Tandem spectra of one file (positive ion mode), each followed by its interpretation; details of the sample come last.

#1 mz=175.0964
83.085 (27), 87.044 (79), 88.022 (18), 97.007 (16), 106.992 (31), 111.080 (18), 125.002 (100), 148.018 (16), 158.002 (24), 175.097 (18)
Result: Best ion formula, uncertain: C8H15O4+. Much of the strong signal is not assigned to this ion. tR 195 s.

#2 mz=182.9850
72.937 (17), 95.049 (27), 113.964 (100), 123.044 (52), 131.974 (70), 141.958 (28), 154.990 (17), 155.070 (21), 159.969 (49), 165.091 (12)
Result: Reads as iron adduct ion (FeC5H7N2O2+). (p = 0.88). tR 197 s.

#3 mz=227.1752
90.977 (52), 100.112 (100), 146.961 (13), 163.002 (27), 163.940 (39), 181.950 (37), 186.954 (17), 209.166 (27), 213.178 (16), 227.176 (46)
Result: Best ion formula, uncertain: C12H23N2O2+. Much of the strong signal is not assigned to this ion. tR 197 s.

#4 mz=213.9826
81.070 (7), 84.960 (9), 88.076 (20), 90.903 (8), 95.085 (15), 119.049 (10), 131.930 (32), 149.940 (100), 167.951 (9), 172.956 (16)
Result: No annotation. tR 198 s.

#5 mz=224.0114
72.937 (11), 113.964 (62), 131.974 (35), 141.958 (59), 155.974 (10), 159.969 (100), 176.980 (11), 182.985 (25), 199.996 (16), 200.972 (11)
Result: Likely inorganic or metal-containing ion. (p = 0.80). tR 200 s.

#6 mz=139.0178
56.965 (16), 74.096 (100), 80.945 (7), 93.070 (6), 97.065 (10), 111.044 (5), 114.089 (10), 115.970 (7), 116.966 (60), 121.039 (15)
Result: Unknown. tR 202 s.

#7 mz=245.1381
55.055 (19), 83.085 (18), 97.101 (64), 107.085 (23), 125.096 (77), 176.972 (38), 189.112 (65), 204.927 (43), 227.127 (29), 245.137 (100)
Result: Composition C12H21O5+; not identified further. A better scan would help confirm this. (p = 0.96). tR 202 s.
Peaks: 55.055: C4H7+; 83.085: C6H11+; 97.101: C7H13+; 107.085: C8H11+; 125.096: C8H13O+; 189.112: C9H17O4+ (C3H4O lost); 227.127: C12H19O4+ (H2O lost); 245.137: C12H21O5+ precursor

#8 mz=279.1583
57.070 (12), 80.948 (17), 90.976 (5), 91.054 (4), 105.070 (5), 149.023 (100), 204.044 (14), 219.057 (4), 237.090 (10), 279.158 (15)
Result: Best ion formula, uncertain: C16H23O4+. Likely class: Benzene and substituted derivatives. (p = 0.82). tR 203 s.
Structure candidates for C16H22O4 [M+H]+, most likely first: O=C1CCC2(CC1)OOC1(O2)C2CC3CC(C2)CC1C3 0.13; Diisobutyl phthalate, CC(C)COC(=O)c1ccccc1C(=O)OCC(C)C 0.10; Dibutyl phthalate, CCCCOC(=O)c1ccccc1C(=O)OCCCC 0.05; something else 0.72
Peaks: 57.070: C4H9+; 91.054: C7H7+; 105.070: C8H9+; 149.023: C8H5O3+; 279.158: C16H23O4+ precursor

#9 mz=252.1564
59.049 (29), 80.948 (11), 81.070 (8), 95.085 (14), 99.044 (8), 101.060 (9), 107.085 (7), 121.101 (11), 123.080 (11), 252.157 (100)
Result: By mass alone: 101.060 C5H9O2+, 99.044 C5H7O2+, 95.085 C7H11+, 81.070 C6H9+, 59.049 C3H7O+. tR 203 s.

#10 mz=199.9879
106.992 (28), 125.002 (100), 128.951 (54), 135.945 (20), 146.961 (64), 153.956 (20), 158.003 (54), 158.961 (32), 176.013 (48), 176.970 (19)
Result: Reads as iron adduct ion (FeC5H8N2O3+). (p = 0.95). tR 204 s.

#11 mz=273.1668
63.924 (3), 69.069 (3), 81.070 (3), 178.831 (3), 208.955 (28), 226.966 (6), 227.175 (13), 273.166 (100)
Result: Composition C12H26NaO5+; not identified further. This ion alone may not settle the call. tR 204 s.

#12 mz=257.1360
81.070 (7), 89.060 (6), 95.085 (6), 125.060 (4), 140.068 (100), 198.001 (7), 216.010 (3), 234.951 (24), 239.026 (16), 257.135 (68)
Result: Best ion formula, uncertain: C11H22NaO5+. This ion alone may not settle the call. Much of the strong signal is not assigned to this ion. tR 205 s.

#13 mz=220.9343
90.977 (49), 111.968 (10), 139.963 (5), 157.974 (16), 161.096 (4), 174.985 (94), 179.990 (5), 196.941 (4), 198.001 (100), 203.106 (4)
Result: Likely inorganic or metal-containing ion. (p = 0.80). tR 207 s.

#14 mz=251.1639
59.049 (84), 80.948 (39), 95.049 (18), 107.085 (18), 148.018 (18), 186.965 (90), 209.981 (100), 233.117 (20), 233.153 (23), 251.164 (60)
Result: Likely formula C15H22O3 ([M+H]+, ion C15H23O3+). (p = 0.94). tR 207 s.
Peaks: 59.049: C3H7O+; 95.049: C6H7O+; 107.085: C8H11+; 233.153: C15H21O2+ (H2O lost); 251.164: C15H23O3+ precursor

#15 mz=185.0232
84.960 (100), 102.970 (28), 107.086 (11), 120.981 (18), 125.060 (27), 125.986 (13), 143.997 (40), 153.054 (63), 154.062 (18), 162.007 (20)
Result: No annotation. tR 207 s.

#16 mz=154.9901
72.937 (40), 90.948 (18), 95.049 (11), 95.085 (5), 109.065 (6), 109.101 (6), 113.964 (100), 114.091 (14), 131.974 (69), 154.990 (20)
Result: Likely inorganic or metal-containing ion. (p = 0.80). tR 208 s.

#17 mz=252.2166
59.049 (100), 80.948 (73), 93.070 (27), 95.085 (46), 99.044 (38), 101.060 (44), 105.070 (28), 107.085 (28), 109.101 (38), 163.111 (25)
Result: Best ion formula, uncertain: C12H30NO4+. This ion alone may not settle the call. (p = 0.65). tR 208 s.
Peaks: 59.049: C3H7O+; 93.070: C7H9+; 95.085: C7H11+; 99.044: C5H7O2+; 101.060: C5H9O2+; 105.070: C8H9+; 107.085: C8H11+; 109.101: C8H13+

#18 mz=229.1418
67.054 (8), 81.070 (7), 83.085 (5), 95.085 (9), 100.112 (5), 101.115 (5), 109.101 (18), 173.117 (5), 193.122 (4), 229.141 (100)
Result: By mass alone: 109.101 C8H13+, 100.112 C6H14N+, 95.085 C7H11+, 83.085 C6H11+, 81.070 C6H9+, 67.054 C5H7+. tR 209 s.

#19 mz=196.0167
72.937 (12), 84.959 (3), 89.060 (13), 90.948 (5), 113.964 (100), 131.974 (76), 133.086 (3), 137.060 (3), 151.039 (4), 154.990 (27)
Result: Likely inorganic or metal-containing ion. (p = 0.80). tR 210 s.

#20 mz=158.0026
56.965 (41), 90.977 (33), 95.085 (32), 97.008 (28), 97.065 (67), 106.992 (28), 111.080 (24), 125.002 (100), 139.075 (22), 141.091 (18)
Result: Unassigned. tR 214 s.

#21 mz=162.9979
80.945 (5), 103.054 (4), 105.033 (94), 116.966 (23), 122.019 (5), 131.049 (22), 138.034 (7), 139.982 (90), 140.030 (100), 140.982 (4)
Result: Likely inorganic or metal-containing ion. A better scan would help confirm this. (p = 0.78). tR 215 s.

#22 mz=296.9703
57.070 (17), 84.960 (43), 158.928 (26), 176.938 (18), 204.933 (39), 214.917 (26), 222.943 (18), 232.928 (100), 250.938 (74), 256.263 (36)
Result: Likely inorganic or metal-containing ion. A better scan would help confirm this. (p = 0.78). tR 217 s.

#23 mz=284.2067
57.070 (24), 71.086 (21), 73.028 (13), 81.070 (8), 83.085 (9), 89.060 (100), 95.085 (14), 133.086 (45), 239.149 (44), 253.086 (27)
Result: Likely formula C12H26O6 ([M+NH4]+, ion C12H30NO6+). (p = 0.73). tR 217 s.
Peaks: 57.070: C4H9+; 71.086: C5H11+; 73.028: C3H5O2+; 81.070: C6H9+; 83.085: C6H11+; 89.060: C4H9O2+; 95.085: C7H11+; 133.086: C6H13O3+; 239.149: C10H23O6+ (C2H7N lost)

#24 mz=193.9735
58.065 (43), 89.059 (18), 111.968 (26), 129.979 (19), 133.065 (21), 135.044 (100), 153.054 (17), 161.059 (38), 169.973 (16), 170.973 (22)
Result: Unknown. tR 218 s.

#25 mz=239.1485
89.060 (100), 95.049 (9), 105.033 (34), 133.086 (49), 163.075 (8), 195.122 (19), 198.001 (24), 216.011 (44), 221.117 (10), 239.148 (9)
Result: Tentatively pentaethylene glycol, OCCOCCOCCOCCOCCO or a related isomer (C10H22O6, [M+H]+). Likely class: Organooxygen compounds. (p = 0.69). tR 218 s.
Structure candidates for C10H22O6 [M+H]+, most likely first: pentaethylene glycol, OCCOCCOCCOCCOCCO 0.31; something else 0.69
Peaks: 89.060: C4H9O2+; 95.049: C6H7O+; 105.033: C7H5O+; 133.086: C6H13O3+; 195.122: C8H19O5+ (C2H4O lost); 239.148: C10H23O6+ precursor

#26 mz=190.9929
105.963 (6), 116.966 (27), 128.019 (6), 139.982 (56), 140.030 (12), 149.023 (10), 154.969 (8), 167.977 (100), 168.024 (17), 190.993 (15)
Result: Likely inorganic or metal-containing ion. (p = 0.80). tR 219 s.

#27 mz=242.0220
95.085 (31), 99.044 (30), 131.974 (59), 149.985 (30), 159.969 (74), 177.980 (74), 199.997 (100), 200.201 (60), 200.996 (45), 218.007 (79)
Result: Reads as iron adduct ion (FeC7H12N3O3+). (p = 0.79). tR 220 s.

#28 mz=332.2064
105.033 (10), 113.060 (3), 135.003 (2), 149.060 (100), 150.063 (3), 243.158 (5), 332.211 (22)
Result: Best ion formula, uncertain: C16H30NO6+. A better scan would help confirm this. (p = 0.73). tR 223 s.
Peaks: 105.033: C7H5O+; 149.060: C9H9O2+; 243.158: C13H23O4+ (C3H7NO2 lost)

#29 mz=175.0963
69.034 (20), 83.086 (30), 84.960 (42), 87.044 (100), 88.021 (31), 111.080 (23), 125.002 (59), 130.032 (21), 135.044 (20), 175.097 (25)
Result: Likely formula C8H14O4 ([M+H]+, ion C8H15O4+). tR 226 s.

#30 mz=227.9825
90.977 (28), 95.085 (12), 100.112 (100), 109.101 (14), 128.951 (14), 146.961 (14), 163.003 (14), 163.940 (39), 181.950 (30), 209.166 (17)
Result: Reads as iron adduct ion (FeC6H8N2O4+). (p = 0.81). tR 226 s.

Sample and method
Instrument: Q Exactive
Method: C18 positive ESI Q Exactive Plus
Run type: blank
Project: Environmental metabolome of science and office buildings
Keywords: built environment
